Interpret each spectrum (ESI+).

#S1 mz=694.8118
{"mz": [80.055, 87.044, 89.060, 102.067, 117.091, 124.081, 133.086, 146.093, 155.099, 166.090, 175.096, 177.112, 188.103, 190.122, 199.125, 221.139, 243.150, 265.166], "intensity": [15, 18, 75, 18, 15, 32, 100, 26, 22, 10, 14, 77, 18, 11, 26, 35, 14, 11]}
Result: Small ions: 89.060 C4H9O2+, 87.044 C4H7O2+. Often a marker: 89.060 (polyethylene glycol unit); isomers are possible. Elutes at 4.3 min.

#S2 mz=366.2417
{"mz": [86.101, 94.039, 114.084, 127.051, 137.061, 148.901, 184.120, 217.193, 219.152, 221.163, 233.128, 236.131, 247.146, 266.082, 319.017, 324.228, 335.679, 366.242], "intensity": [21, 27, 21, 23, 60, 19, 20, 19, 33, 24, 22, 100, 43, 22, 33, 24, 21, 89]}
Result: Best ion formula, uncertain: C19H32N3O4+. This scan alone may not settle the call. Elutes at 1.8 min.

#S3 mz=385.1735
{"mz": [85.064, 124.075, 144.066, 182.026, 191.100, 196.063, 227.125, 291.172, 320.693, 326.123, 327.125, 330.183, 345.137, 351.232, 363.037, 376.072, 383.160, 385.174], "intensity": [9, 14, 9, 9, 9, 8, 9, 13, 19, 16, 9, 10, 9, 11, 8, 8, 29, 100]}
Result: Small ions: 144.066 C6H10NO3+. Elutes at 3.8 min.

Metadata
Source: Homo sapiens
Instrument: impact
Sample: material: feces; clinical group: healthy; extract: ethanol-water (9:1); method: C18 reverse phase, ESI positive, Maxis Impact HD; time: day 2
Project: Malawi Legume Study
